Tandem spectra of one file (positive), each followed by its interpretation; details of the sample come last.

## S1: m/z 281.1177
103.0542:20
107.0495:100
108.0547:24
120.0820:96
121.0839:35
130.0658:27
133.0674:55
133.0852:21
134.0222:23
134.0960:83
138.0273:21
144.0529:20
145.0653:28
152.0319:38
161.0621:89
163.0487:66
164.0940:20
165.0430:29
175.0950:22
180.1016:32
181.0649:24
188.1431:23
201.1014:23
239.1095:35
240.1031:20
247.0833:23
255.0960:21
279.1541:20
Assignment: Losses from the precursor: C2H2O to 239.1095. No formula scored well. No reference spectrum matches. Retention time: 4.5 min.

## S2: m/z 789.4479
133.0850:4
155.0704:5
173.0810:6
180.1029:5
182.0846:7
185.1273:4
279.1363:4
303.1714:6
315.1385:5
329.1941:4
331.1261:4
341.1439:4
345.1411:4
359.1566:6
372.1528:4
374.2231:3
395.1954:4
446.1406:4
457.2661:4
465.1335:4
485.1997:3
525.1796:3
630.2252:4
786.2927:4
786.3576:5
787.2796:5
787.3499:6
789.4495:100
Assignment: Tentative composition C34H70NaO18+. This ion alone may not settle the call. Estimated probability 0.89. Retention time: 4.5 min.
Assigned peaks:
  133.0850 = C6H13O3+
  155.0704 = C8H11O3+
  173.0810 = C8H13O4+
  331.1261 = C11H23O11+
  341.1439 = C13H25O10+
  345.1411 = C12H25O11+
  359.1566 = C13H27O11+
  457.2661 = C20H41O11+
  789.4495 = precursor

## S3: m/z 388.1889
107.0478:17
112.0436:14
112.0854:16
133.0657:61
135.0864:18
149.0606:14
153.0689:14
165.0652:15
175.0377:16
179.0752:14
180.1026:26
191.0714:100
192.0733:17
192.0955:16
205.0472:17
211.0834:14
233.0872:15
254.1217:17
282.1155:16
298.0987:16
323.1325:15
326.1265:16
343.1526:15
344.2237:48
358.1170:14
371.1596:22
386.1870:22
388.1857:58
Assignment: Likely formula C20H25N3O5 ([M+H]+, ion C20H26N3O5+). This scan alone may not settle the call. Estimated probability 0.79. Retention time: 4.5 min.
Assigned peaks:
  112.0854 = C5H10N3+
  133.0657 = C9H9O+
  149.0606 = C9H9O2+
  153.0689 = C12H9+
  165.0652 = C8H9N2O2+
  180.1026 = C10H14NO2+
  191.0714 = C11H11O3+
  282.1155 = C17H16NO3+
  371.1596 = C20H23N2O5+ (NH3 lost)
  388.1857 = precursor

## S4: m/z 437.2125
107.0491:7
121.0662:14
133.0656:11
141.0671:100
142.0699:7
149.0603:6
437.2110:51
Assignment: Candidate ion formulas, none certain: C18H33N2O10+ (score 0.16, explains 90%). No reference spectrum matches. Retention time: 4.6 min.

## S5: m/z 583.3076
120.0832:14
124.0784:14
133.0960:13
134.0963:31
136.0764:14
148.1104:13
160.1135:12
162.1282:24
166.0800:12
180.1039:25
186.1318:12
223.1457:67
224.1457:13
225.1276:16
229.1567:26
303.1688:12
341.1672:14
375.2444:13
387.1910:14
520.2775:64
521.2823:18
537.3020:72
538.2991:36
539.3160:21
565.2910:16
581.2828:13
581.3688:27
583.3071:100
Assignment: Losses from the precursor: CO2 to 539.3160, CH2O2 to 537.3020. Candidate ion formulas, none certain: C32H43N2O8+ (score 0.09, explains 87%). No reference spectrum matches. Retention time: 4.7 min.

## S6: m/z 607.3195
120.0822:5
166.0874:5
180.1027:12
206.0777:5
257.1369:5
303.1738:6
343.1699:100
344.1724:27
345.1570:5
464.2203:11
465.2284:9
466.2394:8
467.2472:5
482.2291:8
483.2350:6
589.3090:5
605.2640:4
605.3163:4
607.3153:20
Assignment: Candidate ion formulas, none certain: C31H47N2O10+ (score 0.13, explains 93%). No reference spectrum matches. Retention time: 4.7 min.

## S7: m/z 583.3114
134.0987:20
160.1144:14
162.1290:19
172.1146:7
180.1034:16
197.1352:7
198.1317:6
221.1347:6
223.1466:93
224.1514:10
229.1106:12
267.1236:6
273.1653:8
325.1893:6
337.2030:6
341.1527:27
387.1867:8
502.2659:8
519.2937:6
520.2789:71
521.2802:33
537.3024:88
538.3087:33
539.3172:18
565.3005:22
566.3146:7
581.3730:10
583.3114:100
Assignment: Losses from the precursor: H2O to 565.3005, CH2O2 to 537.3024. No formula scored well. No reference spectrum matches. Retention time: 4.8 min.

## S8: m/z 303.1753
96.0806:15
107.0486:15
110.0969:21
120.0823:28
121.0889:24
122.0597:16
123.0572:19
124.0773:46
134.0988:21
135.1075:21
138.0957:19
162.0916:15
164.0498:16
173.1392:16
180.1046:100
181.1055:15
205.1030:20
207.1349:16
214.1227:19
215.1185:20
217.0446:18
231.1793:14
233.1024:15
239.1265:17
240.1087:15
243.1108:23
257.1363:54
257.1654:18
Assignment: Losses from the precursor: C2H6O to 257.1363. Small ions: 110.0969 C7H12N+. No formula scored well. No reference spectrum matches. Retention time: 4.9 min.

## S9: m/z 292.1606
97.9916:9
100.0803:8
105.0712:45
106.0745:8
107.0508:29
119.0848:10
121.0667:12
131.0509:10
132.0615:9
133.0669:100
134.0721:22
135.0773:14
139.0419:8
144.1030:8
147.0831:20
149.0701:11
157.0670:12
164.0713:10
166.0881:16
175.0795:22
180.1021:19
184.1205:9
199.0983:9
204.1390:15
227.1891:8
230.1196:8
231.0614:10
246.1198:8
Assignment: Candidate ion formulas, none certain: C13H26NO4S+ (score 0.16, explains 88%). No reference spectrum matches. Retention time: 4.9 min.

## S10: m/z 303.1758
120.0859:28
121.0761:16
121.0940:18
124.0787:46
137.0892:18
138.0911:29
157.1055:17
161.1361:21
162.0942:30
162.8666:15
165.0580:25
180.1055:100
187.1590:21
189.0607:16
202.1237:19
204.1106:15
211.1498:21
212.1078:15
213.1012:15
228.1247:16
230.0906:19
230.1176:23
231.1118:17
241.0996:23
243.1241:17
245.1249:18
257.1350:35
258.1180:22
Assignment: Losses from the precursor: C2H7N to 258.1180, C2H6O to 257.1350. No formula scored well. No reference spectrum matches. Retention time: 4.9 min.

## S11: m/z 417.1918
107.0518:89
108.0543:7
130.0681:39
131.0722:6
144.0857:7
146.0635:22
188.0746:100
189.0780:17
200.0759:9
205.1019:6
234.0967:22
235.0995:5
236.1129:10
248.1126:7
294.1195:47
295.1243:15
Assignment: No formula scored well. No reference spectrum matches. Retention time: 5.0 min.

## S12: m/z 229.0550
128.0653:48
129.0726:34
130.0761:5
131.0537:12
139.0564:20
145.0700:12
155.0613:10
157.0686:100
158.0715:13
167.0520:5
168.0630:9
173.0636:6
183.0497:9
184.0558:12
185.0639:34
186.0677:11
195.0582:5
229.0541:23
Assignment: Losses from the precursor: CO2 to 185.0639. Candidate ion formulas, none certain: C10H13O4S+ (score 0.56, explains 70%). The first would be C10H12O4S as [M+H]+. Assuming C10H13O4S+: main product ions: 185.0639 C9H13O2S+, 173.0636 C8H13O2S+, 167.0520 C9H11OS+, 157.0686 C8H13OS+, 145.0700 C7H13OS+, 139.0564 C8H11S+, 131.0537 C6H11OS+, 129.0726 C7H13S+. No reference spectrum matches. Retention time: 5.1 min.

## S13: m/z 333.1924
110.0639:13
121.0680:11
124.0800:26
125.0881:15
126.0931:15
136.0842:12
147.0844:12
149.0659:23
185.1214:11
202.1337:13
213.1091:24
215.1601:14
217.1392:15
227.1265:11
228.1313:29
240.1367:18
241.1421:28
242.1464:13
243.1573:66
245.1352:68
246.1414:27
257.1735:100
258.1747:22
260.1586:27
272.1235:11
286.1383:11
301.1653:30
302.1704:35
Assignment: Losses from the precursor: CH4O to 301.1653. Small ions: 126.0931 C7H12NO+. No formula scored well. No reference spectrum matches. Retention time: 5.3 min.

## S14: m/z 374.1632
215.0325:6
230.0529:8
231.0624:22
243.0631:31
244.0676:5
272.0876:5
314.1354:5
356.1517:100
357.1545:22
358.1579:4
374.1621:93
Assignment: Tentative composition C20H24NO6+. Estimated probability 0.59. Retention time: 5.4 min.
Assigned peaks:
  215.0325 = C12H7O4+
  243.0631 = C14H11O4+
  314.1354 = C18H20NO4+ (C2H4O2 lost)
  356.1517 = C20H22NO5+ (H2O lost)

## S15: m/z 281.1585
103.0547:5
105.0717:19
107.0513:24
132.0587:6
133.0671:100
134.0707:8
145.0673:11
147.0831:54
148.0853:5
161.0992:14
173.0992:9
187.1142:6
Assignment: Candidate ion formulas, none certain: C16H25O2S+ (score 0.39, explains 89%). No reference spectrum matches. Retention time: 5.5 min.

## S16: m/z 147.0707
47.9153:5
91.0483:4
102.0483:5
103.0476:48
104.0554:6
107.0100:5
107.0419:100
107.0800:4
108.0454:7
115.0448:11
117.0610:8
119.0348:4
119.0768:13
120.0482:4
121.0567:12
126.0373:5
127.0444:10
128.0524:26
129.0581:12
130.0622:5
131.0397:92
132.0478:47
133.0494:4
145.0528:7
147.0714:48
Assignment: Losses from the precursor: CO to 119.0768, CH4O to 115.0448. No formula scored well. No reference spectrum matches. Retention time: 5.8 min.

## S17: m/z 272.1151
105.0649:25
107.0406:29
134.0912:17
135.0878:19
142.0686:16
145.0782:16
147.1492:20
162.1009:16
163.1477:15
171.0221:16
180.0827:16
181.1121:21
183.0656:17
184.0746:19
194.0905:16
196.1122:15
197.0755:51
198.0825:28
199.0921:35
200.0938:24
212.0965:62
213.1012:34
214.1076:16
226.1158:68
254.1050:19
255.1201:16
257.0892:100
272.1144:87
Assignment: Losses from the precursor: H2O to 254.1050, C2H4O2 to 212.0965. No formula scored well. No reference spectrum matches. Retention time: 6.0 min.

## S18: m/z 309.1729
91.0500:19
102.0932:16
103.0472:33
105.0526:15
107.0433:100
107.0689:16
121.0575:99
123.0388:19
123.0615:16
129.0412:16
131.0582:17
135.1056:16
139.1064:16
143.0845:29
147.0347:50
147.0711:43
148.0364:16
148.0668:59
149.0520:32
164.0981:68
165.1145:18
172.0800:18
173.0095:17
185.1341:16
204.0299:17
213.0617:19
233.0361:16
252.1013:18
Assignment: Small ions: 107.0689 C4H11O3+, 102.0932 C5H12NO+. No formula scored well. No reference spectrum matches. Retention time: 6.5 min.

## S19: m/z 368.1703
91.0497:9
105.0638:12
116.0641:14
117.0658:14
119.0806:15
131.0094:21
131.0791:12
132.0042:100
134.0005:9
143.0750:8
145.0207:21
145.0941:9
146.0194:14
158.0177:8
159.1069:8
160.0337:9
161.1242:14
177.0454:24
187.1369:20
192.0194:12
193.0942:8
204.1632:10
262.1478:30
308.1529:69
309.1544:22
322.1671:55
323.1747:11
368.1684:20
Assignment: Losses from the precursor: CH2O2 to 322.1671. No formula scored well. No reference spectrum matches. Retention time: 6.5 min.

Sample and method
Species: Homo sapiens
Acquired on: maXis
Study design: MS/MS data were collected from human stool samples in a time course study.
Material: stool
Method: maXis instrument, MS/MS
Study: Human Stool Study from Human Stool
